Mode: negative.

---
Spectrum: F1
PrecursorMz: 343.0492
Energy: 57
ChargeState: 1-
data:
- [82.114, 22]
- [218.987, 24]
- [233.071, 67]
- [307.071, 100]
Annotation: [M+Cl]- of C17H12N2O4, probably Flazin, O=C(O)c1cc2c([nH]c3ccccc32)c(-c2ccc(CO)o2)n1. Class: Harmala alkaloids. This ion alone may not settle the call. Observed at 32 s.
Annotated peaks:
233.071 C15H9N2O- (loss of C2H3ClO3)
307.071 C17H11N2O4- (loss of HCl)

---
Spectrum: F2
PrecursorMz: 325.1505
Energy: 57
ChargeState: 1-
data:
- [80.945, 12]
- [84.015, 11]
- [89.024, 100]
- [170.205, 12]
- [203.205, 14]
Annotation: Small ions: 89.024 C3H5O3-. Tentative formulas, best first: C13H25O9-, score 0.36. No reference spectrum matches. Observed at 57 s.

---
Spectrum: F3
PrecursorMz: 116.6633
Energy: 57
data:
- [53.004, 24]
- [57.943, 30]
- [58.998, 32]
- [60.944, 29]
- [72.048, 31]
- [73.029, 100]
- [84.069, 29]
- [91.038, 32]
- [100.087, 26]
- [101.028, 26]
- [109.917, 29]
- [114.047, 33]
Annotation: Formula: undetermined. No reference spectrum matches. The spectrum may be mixed. Observed at 60 s.

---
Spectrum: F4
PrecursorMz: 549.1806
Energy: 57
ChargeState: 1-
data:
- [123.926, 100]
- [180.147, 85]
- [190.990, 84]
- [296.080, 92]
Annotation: Best ion formula, uncertain: C28H29N4O6S-. Some main peaks are unassigned, so the spectrum may be mixed. Observed at 184 s.

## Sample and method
Acquired on: Thermo Q Exactive HF hybrid Orbitrap
Run type: medium control
Dose: 20 µM
Treatment: Lofexidinehydrochloride
Medium: Brain Heart Infusion
Material: bacterial growth medium
Sample: sample source: bacterial growth media
Dataset: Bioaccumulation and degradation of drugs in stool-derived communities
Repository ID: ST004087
